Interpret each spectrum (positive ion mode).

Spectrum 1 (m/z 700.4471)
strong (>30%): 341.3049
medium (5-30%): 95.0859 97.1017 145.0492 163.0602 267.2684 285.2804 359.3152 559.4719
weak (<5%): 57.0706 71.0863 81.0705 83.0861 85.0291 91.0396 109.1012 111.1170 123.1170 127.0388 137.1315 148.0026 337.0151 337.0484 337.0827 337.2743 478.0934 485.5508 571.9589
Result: Best ion formula, uncertain: C33H66NO14+. Observed at 433 s.
Annotated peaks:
  m/z 359.3152 C21H43O4+
  m/z 341.3049 C21H41O3+
  m/z 267.2684 C18H35O+
  m/z 163.0602 C6H11O5+
  m/z 145.0492 C6H9O4+
  m/z 127.0388 C6H7O3+
  m/z 97.1017 C7H13+
  m/z 95.0859 C7H11+
  m/z 85.0291 C4H5O2+
  m/z 71.0863 C5H11+
  m/z 57.0706 C4H9+

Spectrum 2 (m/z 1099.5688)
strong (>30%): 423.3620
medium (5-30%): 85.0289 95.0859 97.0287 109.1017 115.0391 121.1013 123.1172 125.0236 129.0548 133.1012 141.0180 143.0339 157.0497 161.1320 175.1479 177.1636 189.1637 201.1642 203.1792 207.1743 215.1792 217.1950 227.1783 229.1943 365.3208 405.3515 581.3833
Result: Best ion formula, uncertain: C55H87O22+. Observed at 436 s.
Annotated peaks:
  m/z 423.3620 C30H47O+
  m/z 405.3515 C30H45+
  m/z 365.3208 C27H41+
  m/z 229.1943 C17H25+
  m/z 217.1950 C16H25+
  m/z 215.1792 C16H23+
  m/z 207.1743 C14H23O+
  m/z 203.1792 C15H23+
  m/z 201.1642 C15H21+
  m/z 189.1637 C14H21+
  m/z 177.1636 C13H21+
  m/z 175.1479 C13H19+
  m/z 161.1320 C12H17+
  m/z 157.0497 C7H9O4+
  m/z 143.0339 C6H7O4+
  m/z 141.0180 C6H5O4+
  m/z 133.1012 C10H13+
  m/z 129.0548 C6H9O3+
  m/z 125.0236 C6H5O3+
  m/z 123.1172 C9H15+
  m/z 121.1013 C9H13+
  m/z 115.0391 C5H7O3+
  m/z 109.1017 C8H13+
  m/z 97.0287 C5H5O2+
  m/z 95.0859 C7H11+
  m/z 85.0289 C4H5O2+

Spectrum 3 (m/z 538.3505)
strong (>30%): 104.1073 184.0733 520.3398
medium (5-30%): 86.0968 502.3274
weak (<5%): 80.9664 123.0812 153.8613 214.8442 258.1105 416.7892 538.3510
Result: Likely the lipid LPC 18:1;O (C26H52NO8P, [M+H]+). Observed at 438 s.
Annotated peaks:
  m/z 538.3510 C26H53NO8P+ precursor
  m/z 520.3398 C26H51NO7P+
  m/z 502.3274 C26H49NO6P+
  m/z 184.0733 C5H15NO4P+
  m/z 104.1073 C5H14NO+
  m/z 86.0968 C5H12N+

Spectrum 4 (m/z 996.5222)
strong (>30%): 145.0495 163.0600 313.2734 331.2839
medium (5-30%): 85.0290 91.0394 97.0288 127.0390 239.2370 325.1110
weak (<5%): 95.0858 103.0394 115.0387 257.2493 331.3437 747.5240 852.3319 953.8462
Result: Fragments with one fitting formula: 127.0390 C6H7O3+, 97.0288 C5H5O2+, 91.0394 C3H7O3+, 85.0290 C4H5O2+. No confident formula. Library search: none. Observed at 447 s.

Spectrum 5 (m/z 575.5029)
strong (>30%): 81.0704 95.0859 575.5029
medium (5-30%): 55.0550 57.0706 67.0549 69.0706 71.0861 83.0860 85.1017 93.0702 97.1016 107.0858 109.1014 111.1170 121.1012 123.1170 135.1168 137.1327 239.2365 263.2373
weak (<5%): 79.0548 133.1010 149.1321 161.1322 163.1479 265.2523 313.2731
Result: C37H67O4+; most likely C37H68O5 as [M+H-H2O]+. No structure assigned. Observed at 449 s.
Annotated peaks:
  m/z 575.5029 C37H67O4+ precursor
  m/z 313.2731 C19H37O3+
  m/z 265.2523 C18H33O+
  m/z 263.2373 C18H31O+
  m/z 239.2365 C16H31O+
  m/z 163.1479 C12H19+
  m/z 161.1322 C12H17+
  m/z 149.1321 C11H17+
  m/z 137.1327 C10H17+
  m/z 135.1168 C10H15+
  m/z 133.1010 C10H13+
  m/z 123.1170 C9H15+
  m/z 121.1012 C9H13+
  m/z 111.1170 C8H15+
  m/z 109.1014 C8H13+
  m/z 107.0858 C8H11+
  m/z 97.1016 C7H13+
  m/z 95.0859 C7H11+
  m/z 93.0702 C7H9+
  m/z 85.1017 C6H13+
  m/z 83.0860 C6H11+
  m/z 81.0704 C6H9+
  m/z 79.0548 C6H7+
  m/z 71.0861 C5H11+
  m/z 69.0706 C5H9+
  m/z 67.0549 C5H7+
  m/z 57.0706 C4H9+
  m/z 55.0550 C4H7+

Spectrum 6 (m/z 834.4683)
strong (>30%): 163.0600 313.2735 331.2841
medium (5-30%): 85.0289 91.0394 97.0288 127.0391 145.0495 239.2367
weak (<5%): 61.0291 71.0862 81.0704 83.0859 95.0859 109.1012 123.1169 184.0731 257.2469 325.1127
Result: C37H72NO19+; most likely C37H68O19 as [M+NH4]+. No structure assigned. Likely class: Glycerolipids. Observed at 459 s.
Annotated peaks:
  m/z 331.2841 C19H39O4+
  m/z 313.2735 C19H37O3+
  m/z 257.2469 C16H33O2+
  m/z 239.2367 C16H31O+
  m/z 163.0600 C6H11O5+
  m/z 145.0495 C6H9O4+
  m/z 127.0391 C6H7O3+
  m/z 97.0288 C5H5O2+
  m/z 95.0859 C7H11+
  m/z 91.0394 C3H7O3+
  m/z 85.0289 C4H5O2+
  m/z 61.0291 C2H5O2+

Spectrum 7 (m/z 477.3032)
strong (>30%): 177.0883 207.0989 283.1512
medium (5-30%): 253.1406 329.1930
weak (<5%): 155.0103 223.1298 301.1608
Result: No confident formula. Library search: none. Observed at 465 s.

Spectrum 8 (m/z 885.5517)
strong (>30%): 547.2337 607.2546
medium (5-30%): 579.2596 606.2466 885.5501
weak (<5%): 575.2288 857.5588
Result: Tentatively Pheophytin-b, C=Cc1c(C)c2cc3nc(c4c5[nH]c(cc6nc(cc1[nH]2)C(C=O)=C6CC)c(C)c5C(=O)C4C(=O)OC)C(CCC(=O)OCC=C(C)CCCC(C)CCCC(C)CCCC(C)C)C3C or a related isomer (C55H72N4O6, [M+H]+). Likely class: Tetrapyrroles and derivatives. Observed at 470 s.
Ranked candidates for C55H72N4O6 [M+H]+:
  67% Pheophytin-b, C=Cc1c(C)c2cc3nc(c4c5[nH]c(cc6nc(cc1[nH]2)C(C=O)=C6CC)c(C)c5C(=O)C4C(=O)OC)C(CCC(=O)OCC=C(C)CCCC(C)CCCC(C)CCCC(C)C)C3C
  33% other
Annotated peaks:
  m/z 885.5501 C55H73N4O6+ precursor
  m/z 857.5588 C54H73N4O5+
  m/z 607.2546 C35H35N4O6+
  m/z 606.2466 C35H34N4O6+•
  m/z 579.2596 C34H35N4O5+
  m/z 547.2337 C33H31N4O4+

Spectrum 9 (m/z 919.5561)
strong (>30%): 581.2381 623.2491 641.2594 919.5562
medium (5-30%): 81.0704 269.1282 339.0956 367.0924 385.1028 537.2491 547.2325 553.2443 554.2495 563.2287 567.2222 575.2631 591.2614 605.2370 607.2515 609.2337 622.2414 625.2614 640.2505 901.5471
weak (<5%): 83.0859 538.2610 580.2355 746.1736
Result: C55H75N4O8+; most likely C55H74N4O8 as [M+H]+. No structure assigned. Likely class: Tetrapyrroles and derivatives. Observed at 473 s.
Annotated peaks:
  m/z 919.5562 C55H75N4O8+ precursor
  m/z 901.5471 C55H73N4O7+
  m/z 641.2594 C35H37N4O8+
  m/z 640.2505 C35H36N4O8+•
  m/z 623.2491 C35H35N4O7+
  m/z 622.2414 C37H36NO8+
  m/z 609.2337 C34H33N4O7+
  m/z 605.2370 C35H33N4O6+
  m/z 591.2614 C35H35N4O5+
  m/z 581.2381 C33H33N4O6+
  m/z 580.2355 C35H34NO7+
  m/z 567.2222 C32H31N4O6+
  m/z 563.2287 C33H31N4O5+
  m/z 554.2495 C29H36N3O8+
  m/z 553.2443 C32H33N4O5+
  m/z 367.0924 C19H15N2O6+
  m/z 339.0956 C15H17NO8+•
  m/z 269.1282 C16H17N2O2+
  m/z 83.0859 C6H11+
  m/z 81.0704 C6H9+

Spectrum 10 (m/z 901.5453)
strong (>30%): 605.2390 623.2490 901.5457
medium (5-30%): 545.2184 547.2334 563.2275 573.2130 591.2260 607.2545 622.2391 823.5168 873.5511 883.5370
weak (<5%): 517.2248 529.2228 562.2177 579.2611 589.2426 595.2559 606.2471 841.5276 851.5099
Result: Best ion formula, uncertain: C55H73N4O7+. Observed at 474 s.
Ranked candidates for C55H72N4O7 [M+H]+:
  50% C=CC1=C(C)C2=NC1=CC1=NC(=C(CC)C1=CO)C=c1[nH]c3c(c1C)C(=O)C(O)(C(=O)OC)C=3C1=NC(=C2)C(C)C1CCC(=O)OCC=C(C)CCCC(C)CCCC(C)CCCC(C)C
  50% other
Annotated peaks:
  m/z 901.5457 C55H73N4O7+ precursor
  m/z 883.5370 C55H71N4O6+
  m/z 873.5511 C54H73N4O6+
  m/z 851.5099 C54H67N4O5+
  m/z 823.5168 C53H67N4O4+
  m/z 623.2490 C35H35N4O7+
  m/z 607.2545 C35H35N4O6+
  m/z 605.2390 C35H33N4O6+
  m/z 591.2260 C34H31N4O6+
  m/z 573.2130 C34H29N4O5+
  m/z 563.2275 C33H31N4O5+
  m/z 547.2334 C33H31N4O4+
  m/z 545.2184 C33H29N4O4+

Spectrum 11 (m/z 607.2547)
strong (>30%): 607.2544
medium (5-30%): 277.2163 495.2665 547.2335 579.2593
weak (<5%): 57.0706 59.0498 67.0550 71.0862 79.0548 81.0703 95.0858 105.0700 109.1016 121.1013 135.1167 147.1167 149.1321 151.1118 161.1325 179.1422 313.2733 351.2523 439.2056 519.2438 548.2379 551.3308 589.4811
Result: C35H35N4O6+; most likely C35H34N4O6 as [M+H]+. No structure assigned. Likely class: Tetrapyrroles and derivatives. Observed at 478 s.
Annotated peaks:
  m/z 607.2544 C35H35N4O6+ precursor
  m/z 579.2593 C34H35N4O5+
  m/z 547.2335 C33H31N4O4+
  m/z 495.2665 C32H35N2O3+
  m/z 439.2056 C33H27O+
  m/z 179.1422 C12H19O+
  m/z 161.1325 C12H17+
  m/z 151.1118 C10H15O+
  m/z 147.1167 C11H15+
  m/z 135.1167 C10H15+
  m/z 121.1013 C9H13+
  m/z 109.1016 C8H13+
  m/z 105.0700 C8H9+
  m/z 95.0858 C7H11+
  m/z 81.0703 C6H9+
  m/z 71.0862 C5H11+
  m/z 59.0498 C3H7O+
  m/z 57.0706 C4H9+

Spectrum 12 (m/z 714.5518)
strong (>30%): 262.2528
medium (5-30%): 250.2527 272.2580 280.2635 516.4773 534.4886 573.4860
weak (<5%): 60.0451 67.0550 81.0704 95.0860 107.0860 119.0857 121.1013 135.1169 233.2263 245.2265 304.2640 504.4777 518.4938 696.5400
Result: A weak lead: HexCer 34:2;O3, C40H75NO9, [M+H]+. Observed at 483 s.
Annotated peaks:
  m/z 573.4860 C37H65O4+
  m/z 534.4886 C34H64NO3+
  m/z 518.4938 C34H64NO2+
  m/z 516.4773 C34H62NO2+
  m/z 504.4777 C33H62NO2+
  m/z 280.2635 C18H34NO+
  m/z 272.2580 C16H34NO2+
  m/z 262.2528 C18H32N+
  m/z 250.2527 C17H32N+
  m/z 245.2265 C18H29+
  m/z 233.2263 C17H29+

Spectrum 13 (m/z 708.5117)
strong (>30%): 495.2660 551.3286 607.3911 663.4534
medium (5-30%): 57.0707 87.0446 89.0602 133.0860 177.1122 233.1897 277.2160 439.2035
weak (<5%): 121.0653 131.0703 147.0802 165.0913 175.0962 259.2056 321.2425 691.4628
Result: Neutral losses: C2H7N to 663.4534. Fragments with one fitting formula: 133.0860 C6H13O3+, 89.0602 C4H9O2+, 87.0446 C4H7O2+, 57.0707 C4H9+. No confident formula. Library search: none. Observed at 486 s.

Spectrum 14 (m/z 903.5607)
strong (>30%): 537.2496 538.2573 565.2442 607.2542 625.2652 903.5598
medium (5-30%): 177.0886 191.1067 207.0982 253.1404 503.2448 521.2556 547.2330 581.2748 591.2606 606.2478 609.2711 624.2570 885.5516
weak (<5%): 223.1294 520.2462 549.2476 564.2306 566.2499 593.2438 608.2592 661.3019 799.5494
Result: Tentatively C=Cc1c(C)c2cc3nc(c4c5nc(cc6[nH]c(cc1[nH]2)c(C)c6CC)C(C)=C5C(=O)OC4(O)C(=O)OC)C(CCC(=O)OCC=C(C)CCCC(C)CCCC(C)CCCC(C)C)C3C or a related isomer (C55H74N4O7, [M+H]+). Likely class: Tetrapyrroles and derivatives. Observed at 487 s.
Ranked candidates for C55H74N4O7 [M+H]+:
  62% C=Cc1c(C)c2cc3nc(c4c5nc(cc6[nH]c(cc1[nH]2)c(C)c6CC)C(C)=C5C(=O)OC4(O)C(=O)OC)C(CCC(=O)OCC=C(C)CCCC(C)CCCC(C)CCCC(C)C)C3C
  38% other
Annotated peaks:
  m/z 903.5598 C55H75N4O7+ precursor
  m/z 885.5516 C55H73N4O6+
  m/z 625.2652 C35H37N4O7+
  m/z 624.2570 C35H36N4O7+•
  m/z 609.2711 C35H37N4O6+
  m/z 607.2542 C35H35N4O6+
  m/z 606.2478 C37H36NO7+
  m/z 591.2606 C35H35N4O5+
  m/z 581.2748 C34H37N4O5+
  m/z 565.2442 C33H33N4O5+
  m/z 547.2330 C33H31N4O4+
  m/z 537.2496 C32H33N4O4+
  m/z 253.1404 C9H21N2O6+
  m/z 207.0982 C7H15N2O5+
  m/z 191.1067 C12H15O2+

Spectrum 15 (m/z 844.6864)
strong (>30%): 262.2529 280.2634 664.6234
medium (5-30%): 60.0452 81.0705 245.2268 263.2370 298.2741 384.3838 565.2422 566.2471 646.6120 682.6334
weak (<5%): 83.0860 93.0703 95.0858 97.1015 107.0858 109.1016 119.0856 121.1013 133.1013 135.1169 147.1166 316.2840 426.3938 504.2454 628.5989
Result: A weak lead: HexCer 42:1;O4, C48H93NO10, [M+H]+. Observed at 489 s.
Annotated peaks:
  m/z 682.6334 C42H84NO5+
  m/z 664.6234 C42H82NO4+
  m/z 646.6120 C42H80NO3+
  m/z 384.3838 C24H50NO2+
  m/z 298.2741 C18H36NO2+
  m/z 280.2634 C18H34NO+
  m/z 263.2370 C18H31O+
  m/z 262.2529 C18H32N+
  m/z 245.2268 C18H29+
  m/z 95.0858 C7H11+
  m/z 81.0705 C6H9+
  m/z 60.0452 C2H6NO+

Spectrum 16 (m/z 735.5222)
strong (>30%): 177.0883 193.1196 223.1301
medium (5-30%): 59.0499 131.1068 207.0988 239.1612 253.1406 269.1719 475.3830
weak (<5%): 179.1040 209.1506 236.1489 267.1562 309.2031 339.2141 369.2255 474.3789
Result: Fragments with one fitting formula: 131.1068 C7H15O2+, 59.0499 C3H7O+. No confident formula. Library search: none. Observed at 496 s.

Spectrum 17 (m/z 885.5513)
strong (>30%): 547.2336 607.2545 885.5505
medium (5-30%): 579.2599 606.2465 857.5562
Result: Tentatively Pheophytin-b, C=Cc1c(C)c2cc3nc(c4c5[nH]c(cc6nc(cc1[nH]2)C(C=O)=C6CC)c(C)c5C(=O)C4C(=O)OC)C(CCC(=O)OCC=C(C)CCCC(C)CCCC(C)CCCC(C)C)C3C or a related isomer (C55H72N4O6, [M+H]+). Likely class: Tetrapyrroles and derivatives. Observed at 498 s.
Ranked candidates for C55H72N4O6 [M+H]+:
  67% Pheophytin-b, C=Cc1c(C)c2cc3nc(c4c5[nH]c(cc6nc(cc1[nH]2)C(C=O)=C6CC)c(C)c5C(=O)C4C(=O)OC)C(CCC(=O)OCC=C(C)CCCC(C)CCCC(C)CCCC(C)C)C3C
  33% other
Annotated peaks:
  m/z 885.5505 C55H73N4O6+ precursor
  m/z 857.5562 C54H73N4O5+
  m/z 607.2545 C35H35N4O6+
  m/z 606.2465 C35H34N4O6+•
  m/z 579.2599 C34H35N4O5+
  m/z 547.2336 C33H31N4O4+

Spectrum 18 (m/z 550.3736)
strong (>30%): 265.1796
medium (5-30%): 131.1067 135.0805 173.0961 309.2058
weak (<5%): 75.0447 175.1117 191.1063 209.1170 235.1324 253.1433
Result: Tentatively CCCCOCCOCC(O)COc1ccc(C(C)(C)c2ccc(OCC(O)COCCCC)cc2)cc1 (C31H48O7, [M+NH4]+). Likely class: Benzene and substituted derivatives. Observed at 498 s.
Ranked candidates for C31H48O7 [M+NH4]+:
  65% CCCCOCCOCC(O)COc1ccc(C(C)(C)c2ccc(OCC(O)COCCCC)cc2)cc1
  3% CC(C)COCCOCC(O)COc1ccc(C(C)(C)c2ccc(OCC(O)COCC(C)C)cc2)cc1 (in silico)
  32% other
Annotated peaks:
  m/z 309.2058 C18H29O4+
  m/z 265.1796 C16H25O3+
  m/z 253.1433 C14H21O4+
  m/z 173.0961 C12H13O+
  m/z 135.0805 C9H11O+
  m/z 131.1067 C7H15O2+

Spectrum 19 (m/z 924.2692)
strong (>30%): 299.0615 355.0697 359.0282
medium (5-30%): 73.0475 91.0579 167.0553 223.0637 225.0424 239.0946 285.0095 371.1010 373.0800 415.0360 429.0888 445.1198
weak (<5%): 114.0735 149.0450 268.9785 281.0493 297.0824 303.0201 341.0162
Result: Likely siloxane background ion. Observed at 499 s.

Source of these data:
Sample origin: Dalea mollis
Acquired on: Orbitrap Fusion
Study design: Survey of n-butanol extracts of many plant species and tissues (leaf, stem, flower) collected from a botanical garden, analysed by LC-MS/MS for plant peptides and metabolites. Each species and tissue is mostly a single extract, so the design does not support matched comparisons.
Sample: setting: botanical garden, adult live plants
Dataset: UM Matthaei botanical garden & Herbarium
